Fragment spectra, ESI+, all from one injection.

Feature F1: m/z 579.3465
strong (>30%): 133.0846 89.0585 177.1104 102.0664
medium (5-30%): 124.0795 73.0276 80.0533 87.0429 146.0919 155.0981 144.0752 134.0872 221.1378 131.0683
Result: By mass alone: 146.0919 C5H12N3O2+, 89.0585 C4H9O2+, 87.0429 C4H7O2+, 73.0276 C3H5O2+. Formula: undetermined. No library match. tR 265 s.

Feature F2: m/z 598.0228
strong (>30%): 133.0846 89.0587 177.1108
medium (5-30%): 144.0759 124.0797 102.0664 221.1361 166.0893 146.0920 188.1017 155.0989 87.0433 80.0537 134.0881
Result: By mass alone: 146.0920 C5H12N3O2+, 144.0759 C5H10N3O2+, 89.0587 C4H9O2+, 87.0433 C4H7O2+. Formula: undetermined. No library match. tR 265 s.

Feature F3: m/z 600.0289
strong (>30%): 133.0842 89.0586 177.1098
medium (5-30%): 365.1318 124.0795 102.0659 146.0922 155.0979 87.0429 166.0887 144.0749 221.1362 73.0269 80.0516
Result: By mass alone: 89.0586 C4H9O2+, 87.0429 C4H7O2+. Formula: undetermined. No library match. tR 267 s.

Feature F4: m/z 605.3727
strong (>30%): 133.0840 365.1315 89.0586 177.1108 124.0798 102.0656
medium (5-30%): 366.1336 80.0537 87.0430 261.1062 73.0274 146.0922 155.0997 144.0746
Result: By mass alone: 102.0656 C3H8N3O+, 89.0586 C4H9O2+, 87.0430 C4H7O2+, 73.0274 C3H5O2+. Formula: undetermined. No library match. tR 267 s.

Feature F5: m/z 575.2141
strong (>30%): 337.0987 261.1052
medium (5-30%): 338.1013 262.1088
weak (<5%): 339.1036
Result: Candidate ion formulas, none certain: C33H37O5P2+ (score 0.17, explains 100%). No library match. tR 273 s.

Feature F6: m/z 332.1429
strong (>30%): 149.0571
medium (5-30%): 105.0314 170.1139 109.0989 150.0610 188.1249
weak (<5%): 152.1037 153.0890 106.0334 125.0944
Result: Best ion formula, uncertain: C17H19FN3O3+. The call may need more than this one scan. tR 274 s.

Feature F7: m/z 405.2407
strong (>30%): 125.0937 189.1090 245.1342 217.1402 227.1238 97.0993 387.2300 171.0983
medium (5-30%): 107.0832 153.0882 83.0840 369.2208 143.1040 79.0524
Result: Mass differences fit H2O to 387.2300, 2 H2O to 369.2208. Formula: undetermined. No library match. tR 282 s.

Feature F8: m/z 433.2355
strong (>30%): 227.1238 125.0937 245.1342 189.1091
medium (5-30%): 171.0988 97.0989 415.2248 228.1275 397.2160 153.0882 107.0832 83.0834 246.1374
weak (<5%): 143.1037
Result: Mass differences fit H2O to 415.2248, 2 H2O to 397.2160. Formula: undetermined. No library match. tR 293 s.

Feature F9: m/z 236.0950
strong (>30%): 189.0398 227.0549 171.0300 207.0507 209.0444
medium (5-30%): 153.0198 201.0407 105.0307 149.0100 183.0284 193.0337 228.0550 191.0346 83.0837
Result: Likely calcium adduct ion: CaC11H18NO2+. tR 293 s.

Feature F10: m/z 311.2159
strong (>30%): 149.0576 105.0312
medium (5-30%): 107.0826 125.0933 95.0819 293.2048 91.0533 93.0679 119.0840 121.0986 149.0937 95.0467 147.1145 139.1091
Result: Mass differences fit H2O to 293.2048. Formula: undetermined. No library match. tR 296 s.

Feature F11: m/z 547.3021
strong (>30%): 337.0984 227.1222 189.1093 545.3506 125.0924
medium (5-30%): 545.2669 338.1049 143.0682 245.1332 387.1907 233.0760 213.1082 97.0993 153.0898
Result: Formula: undetermined. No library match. tR 321 s.

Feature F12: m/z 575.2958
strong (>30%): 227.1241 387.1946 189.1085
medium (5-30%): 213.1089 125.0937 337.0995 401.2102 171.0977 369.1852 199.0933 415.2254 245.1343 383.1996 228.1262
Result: Formula: undetermined. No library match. tR 328 s.

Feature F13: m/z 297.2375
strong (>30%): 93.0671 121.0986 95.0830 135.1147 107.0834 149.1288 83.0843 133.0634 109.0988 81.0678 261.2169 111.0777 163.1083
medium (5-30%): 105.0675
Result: Mass differences fit 2 H2O to 261.2169. Formula: undetermined. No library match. tR 331 s.

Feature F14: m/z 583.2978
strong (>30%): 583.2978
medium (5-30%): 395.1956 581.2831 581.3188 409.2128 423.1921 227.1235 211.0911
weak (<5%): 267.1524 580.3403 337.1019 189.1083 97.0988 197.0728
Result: Formula: undetermined. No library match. tR 333 s.

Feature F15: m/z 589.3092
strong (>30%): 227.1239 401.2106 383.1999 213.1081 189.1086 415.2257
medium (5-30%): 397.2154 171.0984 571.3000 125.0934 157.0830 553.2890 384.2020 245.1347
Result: Mass differences fit H2O to 571.3000, 2 H2O to 553.2890. Formula: undetermined. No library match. tR 337 s.

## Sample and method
Source: Homo sapiens
Acquired on: maXis
Preparation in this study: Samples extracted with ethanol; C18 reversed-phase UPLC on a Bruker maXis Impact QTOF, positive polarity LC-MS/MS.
Method: C18 RP-UPLC maXis Impact positive mode
Clinical group: healthy late preterm infant
Material: oral cavity swab
Accession: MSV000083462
